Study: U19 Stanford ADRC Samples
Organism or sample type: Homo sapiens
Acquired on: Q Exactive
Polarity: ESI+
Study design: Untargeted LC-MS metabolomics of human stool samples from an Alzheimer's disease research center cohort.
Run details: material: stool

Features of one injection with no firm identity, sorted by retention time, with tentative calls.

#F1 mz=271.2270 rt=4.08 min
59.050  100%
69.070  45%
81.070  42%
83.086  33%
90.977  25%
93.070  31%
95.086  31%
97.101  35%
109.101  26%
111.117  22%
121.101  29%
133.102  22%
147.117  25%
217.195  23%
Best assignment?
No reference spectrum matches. No confident formula. Neutral losses: 3 H2O to 217.195. By mass alone: 111.117 C8H15+, 109.101 C8H13+, 97.101 C7H13+, 95.086 C7H11+, 83.086 C6H11+, 81.070 C6H9+, 69.070 C5H9+, 59.050 C3H7O+.

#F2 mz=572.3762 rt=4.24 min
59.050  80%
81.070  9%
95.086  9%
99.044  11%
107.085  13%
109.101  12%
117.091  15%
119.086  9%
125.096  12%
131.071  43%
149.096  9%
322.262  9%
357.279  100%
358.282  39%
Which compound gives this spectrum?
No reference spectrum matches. No confident formula. By mass alone: 149.096 C10H13O+, 131.071 C6H11O3+, 125.096 C8H13O+, 119.086 C9H11+, 117.091 C6H13O2+, 109.101 C8H13+, 107.085 C8H11+, 99.044 C5H7O2+, 95.086 C7H11+, 81.070 C6H9+, 59.050 C3H7O+.

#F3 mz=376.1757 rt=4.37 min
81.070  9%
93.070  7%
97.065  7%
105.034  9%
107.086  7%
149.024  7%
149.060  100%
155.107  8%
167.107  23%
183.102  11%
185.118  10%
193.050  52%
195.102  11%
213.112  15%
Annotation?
Tentative composition C20H26NO6+. Estimated probability 0.69.
Annotated peaks: 81.070 C6H9+; 93.070 C7H9+; 97.065 C6H9O+; 105.034 C7H5O+; 107.086 C8H11+; 149.024 C8H5O3+; 149.060 C9H9O2+; 155.107 C9H15O2+; 167.107 C10H15O2+; 183.102 C10H15O3+; 185.118 C10H17O3+; 193.050 C10H9O4+; 195.102 C11H15O3+; 213.112 C11H17O4+

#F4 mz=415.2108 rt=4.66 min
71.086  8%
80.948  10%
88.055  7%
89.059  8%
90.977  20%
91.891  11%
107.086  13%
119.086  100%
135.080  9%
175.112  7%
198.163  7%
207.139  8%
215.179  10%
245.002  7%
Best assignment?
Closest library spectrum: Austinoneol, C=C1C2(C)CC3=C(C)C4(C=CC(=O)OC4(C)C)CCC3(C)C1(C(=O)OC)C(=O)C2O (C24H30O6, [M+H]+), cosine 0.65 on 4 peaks; too weak to name it. Ranked ion formulas (unconfirmed): C24H31O6+ (52% of fragment height). By mass alone: 135.080 C9H11O+, 119.086 C9H11+, 107.086 C8H11+, 89.059 C4H9O2+, 71.086 C5H11+.

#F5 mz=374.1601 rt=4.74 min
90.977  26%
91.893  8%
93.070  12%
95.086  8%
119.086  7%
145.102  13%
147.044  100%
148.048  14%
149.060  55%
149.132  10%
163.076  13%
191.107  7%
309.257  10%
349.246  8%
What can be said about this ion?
Tentative composition C20H24NO6+. Estimated probability 0.84.
Annotated peaks: 93.070 C7H9+; 95.086 C7H11+; 119.086 C9H11+; 145.102 C11H13+; 147.044 C9H7O2+; 149.060 C9H9O2+; 149.132 C11H17+; 163.076 C10H11O2+; 191.107 C12H15O2+

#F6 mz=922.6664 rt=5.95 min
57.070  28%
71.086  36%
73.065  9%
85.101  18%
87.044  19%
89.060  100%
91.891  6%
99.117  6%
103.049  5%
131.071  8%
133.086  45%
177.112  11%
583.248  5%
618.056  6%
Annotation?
Tentatively CCCCCCCCCCCCCOCCOCCOCCOCCOCCOCCOCCOCCOCCOCCOCCOCCOCCOCCOCCOCCO or a related isomer (C45H92O17, [M+NH4]+). Estimated probability 0.51.
Possible structures for C45H92O17 [M+NH4]+ (probability): CCCCCCCCCCCCCOCCOCCOCCOCCOCCOCCOCCOCCOCCOCCOCCOCCOCCOCCOCCOCCO, p=33%; CC(C)CCCCCCCCCCOCCOCCOCCOCCOCCOCCOCCOCCOCCOCCOCCOCCOCCOCCOCCOCCO, p=9%; something else, p=58%
Annotated peaks: 57.070 C4H9+; 71.086 C5H11+; 73.065 C4H9O+; 85.101 C6H13+; 87.044 C4H7O2+; 89.060 C4H9O2+; 99.117 C7H15+; 131.071 C6H11O3+; 133.086 C6H13O3+; 177.112 C8H17O4+

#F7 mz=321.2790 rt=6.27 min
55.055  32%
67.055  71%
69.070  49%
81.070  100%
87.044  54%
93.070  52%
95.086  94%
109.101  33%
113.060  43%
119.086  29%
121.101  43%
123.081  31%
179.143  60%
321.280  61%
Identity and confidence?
A weak lead: FA 20:2;O methyl ester, C21H38O3, [M+H-H2O]+. Estimated probability 0.80.
Annotated peaks: 55.055 C4H7+; 67.055 C5H7+; 69.070 C5H9+; 81.070 C6H9+; 87.044 C4H7O2+; 93.070 C7H9+; 95.086 C7H11+; 109.101 C8H13+; 113.060 C6H9O2+; 119.086 C9H11+; 121.101 C9H13+; 123.081 C8H11O+; 179.143 C12H19O+; 321.280 C21H37O2+ (precursor)
